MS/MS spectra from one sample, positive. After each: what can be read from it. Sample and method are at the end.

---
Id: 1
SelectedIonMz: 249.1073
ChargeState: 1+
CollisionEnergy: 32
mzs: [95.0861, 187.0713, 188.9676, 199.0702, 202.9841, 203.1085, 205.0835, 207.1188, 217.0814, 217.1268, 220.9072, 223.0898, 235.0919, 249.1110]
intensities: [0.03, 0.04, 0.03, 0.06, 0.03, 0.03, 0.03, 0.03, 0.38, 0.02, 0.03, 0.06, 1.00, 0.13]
ann: [null, null, null, null, null, null, null, null, "C7H10N6NaO+", null, null, null, "C7H12N6NaO2+", null]
Result: Ion formula probably C8H14N6NaO2+. This ion alone may not settle the call. Estimated probability 0.64. Elutes at 9.3 min.

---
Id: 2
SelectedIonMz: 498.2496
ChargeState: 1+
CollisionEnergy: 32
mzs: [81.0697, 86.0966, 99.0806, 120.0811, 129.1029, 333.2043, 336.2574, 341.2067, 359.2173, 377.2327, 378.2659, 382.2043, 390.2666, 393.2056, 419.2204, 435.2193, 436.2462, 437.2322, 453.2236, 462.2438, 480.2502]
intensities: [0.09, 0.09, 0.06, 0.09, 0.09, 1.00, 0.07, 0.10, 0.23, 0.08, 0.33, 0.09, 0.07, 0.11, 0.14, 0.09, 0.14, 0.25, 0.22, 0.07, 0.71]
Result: The ion is C23H41NNaO7S+. This ion alone may not settle the call. Elutes at 9.4 min.

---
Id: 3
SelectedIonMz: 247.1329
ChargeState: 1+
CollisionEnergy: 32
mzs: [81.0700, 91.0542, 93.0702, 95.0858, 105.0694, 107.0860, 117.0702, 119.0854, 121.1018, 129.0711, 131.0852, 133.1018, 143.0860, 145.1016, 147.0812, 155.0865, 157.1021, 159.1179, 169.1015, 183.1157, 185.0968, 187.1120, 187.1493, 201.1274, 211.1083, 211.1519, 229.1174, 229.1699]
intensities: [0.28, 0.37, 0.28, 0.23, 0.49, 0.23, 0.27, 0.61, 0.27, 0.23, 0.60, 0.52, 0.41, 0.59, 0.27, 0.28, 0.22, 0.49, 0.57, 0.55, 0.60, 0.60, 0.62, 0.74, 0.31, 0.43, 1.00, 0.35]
ann: ["C6H9+", "C7H7+", "C7H9+", "C7H11+", "C8H9+", "C8H11+", "C9H9+", "C9H11+", "C9H13+", null, "C10H11+", "C10H13+", "C11H11+", "C11H13+", "C10H11O+", "C12H11+", "C12H13+", "C12H15+", "C13H13+", null, "C13H13O+", "C13H15O+", null, "C14H17O+", null, null, null, null]
Result: The ion is C15H19O3+. Estimated probability 1.00. Elutes at 9.8 min.
Possible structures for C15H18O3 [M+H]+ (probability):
Aromaticin, C=C1C(=O)OC2CC(C)C3C=CC(=O)C3(C)CC12, p=17%
Pinnatifidin, C=C1C(=O)OC2CC3(C)CC(=O)C=C(C)C3CC12, p=7%
other, p=76%

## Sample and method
Organism: Homo sapiens
Acquired on: Thermo Q Exactive HF-X Orbitrap
Clinical group: normal semen quality
Birth outcome: Not-live birth
Material: seminal plasma
Sample: chromatography: Reversed phase; Acquity UPLC HSS T3 C18 (100 x 2.1mm, 1.8um); seminal quality: NSQ
Data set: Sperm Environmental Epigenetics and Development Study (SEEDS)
